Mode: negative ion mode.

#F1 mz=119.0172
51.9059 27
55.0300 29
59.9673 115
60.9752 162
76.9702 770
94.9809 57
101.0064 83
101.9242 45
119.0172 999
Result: Losses from the precursor: H2O to 101.0064, C3H6 to 76.9702. RT = 1199 s Collision energy 77.

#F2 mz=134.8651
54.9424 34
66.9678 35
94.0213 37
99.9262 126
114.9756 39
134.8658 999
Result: Likely inorganic or metal-containing ion. Estimated probability 0.65. The spectrum may be mixed. RT = 1199 s Collision energy 77.

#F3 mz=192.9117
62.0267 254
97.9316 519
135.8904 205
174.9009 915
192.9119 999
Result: Likely inorganic or metal-containing ion. Estimated probability 0.65. RT = 1199 s Collision energy 77.

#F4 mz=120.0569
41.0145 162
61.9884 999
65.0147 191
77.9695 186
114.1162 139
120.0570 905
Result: The ion is C6H6N3-. A better scan would help confirm this. RT = 1199 s Collision energy 77.

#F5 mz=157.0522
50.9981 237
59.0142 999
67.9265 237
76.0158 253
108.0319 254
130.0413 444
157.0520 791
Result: The ion is C8H5N4-. A better scan would help confirm this. RT = 1199 s Collision energy 77.

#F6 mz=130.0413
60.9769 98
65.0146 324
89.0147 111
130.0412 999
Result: Likely formula C7H5N3 ([M-H]-, ion C7H4N3-). Estimated probability 0.90. RT = 1199 s Collision energy 77.
Chance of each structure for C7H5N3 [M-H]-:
- 3-(2-methylpyrazol-3-yl)prop-2-ynenitrile, Cn1nccc1C#CC#N, p=0.14
- 2-(1,3-dihydropyrrol-2-ylidene)propanedinitrile, N#CC(C#N)=C1CC=CN1, p=0.05
- other, p=0.81
Peak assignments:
- 130.0412 = C7H4N3- precursor
- 65.0146 = C3HN2-

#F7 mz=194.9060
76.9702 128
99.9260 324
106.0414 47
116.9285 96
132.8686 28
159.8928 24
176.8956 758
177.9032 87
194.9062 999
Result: Likely inorganic or metal-containing ion. Estimated probability 0.80. RT = 1199 s Collision energy 77.

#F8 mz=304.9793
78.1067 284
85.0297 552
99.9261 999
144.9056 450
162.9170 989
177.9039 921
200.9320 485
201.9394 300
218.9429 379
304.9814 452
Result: Likely inorganic or metal-containing ion. Estimated probability 0.80. RT = 1199 s Collision energy 77.

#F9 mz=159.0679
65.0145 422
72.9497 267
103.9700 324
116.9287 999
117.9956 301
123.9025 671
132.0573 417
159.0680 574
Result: The ion is C8H7N4-. A better scan would help confirm this. Much of the strong signal is not assigned to this ion. RT = 1200 s Collision energy 77.

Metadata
Sample origin: Escherichia coli
Instrument: Thermo Orbitrap Exploris 240
Preparation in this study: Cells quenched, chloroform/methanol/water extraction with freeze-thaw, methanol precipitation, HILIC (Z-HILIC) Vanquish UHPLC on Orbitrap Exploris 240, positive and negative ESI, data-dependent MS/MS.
Strain: clinical isolate
Time: 2 h
Material: bacterial cell pellet
Treatment: untreated growth control
Dataset: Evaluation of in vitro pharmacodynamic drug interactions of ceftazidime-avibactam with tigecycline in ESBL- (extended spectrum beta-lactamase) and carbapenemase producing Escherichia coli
